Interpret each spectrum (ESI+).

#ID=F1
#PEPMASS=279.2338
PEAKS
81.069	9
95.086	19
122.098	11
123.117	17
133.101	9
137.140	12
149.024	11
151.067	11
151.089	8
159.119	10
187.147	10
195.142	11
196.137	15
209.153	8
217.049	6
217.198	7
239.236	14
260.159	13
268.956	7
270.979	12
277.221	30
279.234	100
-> Tentative composition C18H31O2+. This scan alone may not settle the call. It comes off at 7.1 min.

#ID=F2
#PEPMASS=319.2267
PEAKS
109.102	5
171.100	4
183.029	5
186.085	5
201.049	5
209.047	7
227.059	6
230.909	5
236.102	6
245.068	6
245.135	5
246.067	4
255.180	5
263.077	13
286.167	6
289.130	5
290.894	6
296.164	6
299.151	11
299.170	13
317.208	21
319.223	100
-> Tentative composition C18H32NaO3+. This ion alone may not settle the call. It comes off at 6.3 min.

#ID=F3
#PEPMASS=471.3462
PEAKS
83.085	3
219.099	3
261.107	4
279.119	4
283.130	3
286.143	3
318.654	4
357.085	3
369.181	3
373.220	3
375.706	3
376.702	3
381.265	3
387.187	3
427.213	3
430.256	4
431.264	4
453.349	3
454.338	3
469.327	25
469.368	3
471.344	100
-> Tentative composition C30H47O4+. This scan alone may not settle the call. It comes off at 6.8 min.

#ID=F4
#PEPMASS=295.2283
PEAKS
97.101	5 = C7H13+ (loss of C11H18O3)
109.103	3
119.089	4
123.118	5 = C9H15+ (loss of C9H16O3)
133.100	5 = C10H13+ (loss of C8H18O3)
151.110	13
161.138	5
163.153	3
171.114	4
172.075	3
175.142	5
210.106	3
223.171	3
231.211	4
241.194	4 = C18H25+ (loss of 3 H2O)
249.221	10 = C17H29O+ (loss of CH2O2)
260.205	4
274.979	3
277.216	100 = C18H29O2+ (loss of H2O)
278.217	23
286.189	3
295.232	19
-> Ion formula C18H31O3+; adduct and structure open. It comes off at 6.1 min.

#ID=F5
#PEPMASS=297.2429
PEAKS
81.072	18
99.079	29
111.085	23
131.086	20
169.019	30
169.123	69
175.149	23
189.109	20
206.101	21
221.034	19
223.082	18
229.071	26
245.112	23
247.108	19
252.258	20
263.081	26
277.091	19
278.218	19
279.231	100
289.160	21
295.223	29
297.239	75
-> Neutral losses: H2O to 279.231. Small ions: 81.072 C6H9+. Formula candidates: C18H33O3+ (27% of fragment height). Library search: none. It comes off at 6.3 min.

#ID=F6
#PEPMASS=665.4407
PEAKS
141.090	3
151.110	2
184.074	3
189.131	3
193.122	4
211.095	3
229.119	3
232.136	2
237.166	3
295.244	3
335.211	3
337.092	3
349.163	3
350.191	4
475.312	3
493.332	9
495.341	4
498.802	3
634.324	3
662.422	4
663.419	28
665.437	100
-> Formula: undetermined. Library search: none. It comes off at 7.2 min.

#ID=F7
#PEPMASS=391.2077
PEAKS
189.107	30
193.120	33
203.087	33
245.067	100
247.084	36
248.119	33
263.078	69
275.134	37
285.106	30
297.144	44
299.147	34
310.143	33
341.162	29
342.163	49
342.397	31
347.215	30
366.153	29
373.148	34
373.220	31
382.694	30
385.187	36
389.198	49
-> Neutral losses: CO2 to 347.215. Formula: undetermined. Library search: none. It comes off at 5.8 min.

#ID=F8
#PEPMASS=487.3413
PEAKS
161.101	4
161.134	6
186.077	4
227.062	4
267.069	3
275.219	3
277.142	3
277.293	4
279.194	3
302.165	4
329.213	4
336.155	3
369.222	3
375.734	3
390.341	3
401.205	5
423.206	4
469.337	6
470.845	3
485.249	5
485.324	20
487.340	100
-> Tentative composition C30H47O5+. This scan alone may not settle the call. It comes off at 6.4 min.

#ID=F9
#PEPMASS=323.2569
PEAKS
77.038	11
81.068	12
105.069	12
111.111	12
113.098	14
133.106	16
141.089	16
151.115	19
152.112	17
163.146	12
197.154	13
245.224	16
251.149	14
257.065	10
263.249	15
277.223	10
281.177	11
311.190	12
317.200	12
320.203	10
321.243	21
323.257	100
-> Tentative composition C18H36NaO3+. This ion alone may not settle the call. It comes off at 7.3 min.

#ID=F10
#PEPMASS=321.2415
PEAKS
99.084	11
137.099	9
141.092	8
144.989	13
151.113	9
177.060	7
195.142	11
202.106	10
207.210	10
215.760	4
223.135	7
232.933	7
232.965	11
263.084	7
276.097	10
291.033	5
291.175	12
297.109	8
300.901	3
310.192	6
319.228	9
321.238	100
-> Tentative composition C18H34NaO3+. This ion alone may not settle the call. It comes off at 6.8 min.

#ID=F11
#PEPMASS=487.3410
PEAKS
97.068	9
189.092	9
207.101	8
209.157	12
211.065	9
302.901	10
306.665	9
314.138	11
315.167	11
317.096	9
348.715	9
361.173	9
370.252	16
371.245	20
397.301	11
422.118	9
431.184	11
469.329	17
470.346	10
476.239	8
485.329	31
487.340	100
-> Tentative composition C30H47O5+. It comes off at 6.3 min.

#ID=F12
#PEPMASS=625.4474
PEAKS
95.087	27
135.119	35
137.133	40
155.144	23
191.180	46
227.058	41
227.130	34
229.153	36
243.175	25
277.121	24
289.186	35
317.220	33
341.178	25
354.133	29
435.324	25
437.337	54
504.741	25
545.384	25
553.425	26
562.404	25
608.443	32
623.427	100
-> Small ions: 137.133 C10H17+, 95.087 C7H11+. Formula: undetermined. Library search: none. It comes off at 7.2 min.

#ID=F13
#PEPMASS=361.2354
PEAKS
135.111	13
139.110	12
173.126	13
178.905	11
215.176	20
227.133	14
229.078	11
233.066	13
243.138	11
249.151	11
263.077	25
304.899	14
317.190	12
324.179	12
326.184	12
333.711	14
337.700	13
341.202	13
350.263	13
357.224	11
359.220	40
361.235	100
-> Neutral losses: C6H10O4 to 215.176. Small ions: 135.111 C5H15N2O2+. Formula: undetermined. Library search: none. It comes off at 6.9 min.

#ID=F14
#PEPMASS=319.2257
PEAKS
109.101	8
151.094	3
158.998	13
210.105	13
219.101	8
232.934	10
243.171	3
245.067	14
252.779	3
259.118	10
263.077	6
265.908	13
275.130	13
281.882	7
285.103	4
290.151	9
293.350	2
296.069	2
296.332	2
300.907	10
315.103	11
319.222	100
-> Tentative composition C18H32NaO3+. This ion alone may not settle the call. It comes off at 6.4 min.

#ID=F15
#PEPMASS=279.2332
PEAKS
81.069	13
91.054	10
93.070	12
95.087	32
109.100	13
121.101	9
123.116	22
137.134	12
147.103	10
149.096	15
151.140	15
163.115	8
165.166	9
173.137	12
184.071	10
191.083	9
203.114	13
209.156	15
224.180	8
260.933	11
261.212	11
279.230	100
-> Small ions: 165.166 C12H21+, 137.134 C10H17+, 95.087 C7H11+. Formula: undetermined. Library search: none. It comes off at 5.9 min.

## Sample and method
Instrument: maXis
Study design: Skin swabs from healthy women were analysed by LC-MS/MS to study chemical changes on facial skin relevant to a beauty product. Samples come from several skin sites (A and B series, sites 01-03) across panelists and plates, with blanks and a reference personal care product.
Sample: run type: blank; method: C18 reverse phase, ESI positive, maXis
Project: Shiseido skin samples
Keywords: skin, beauty products
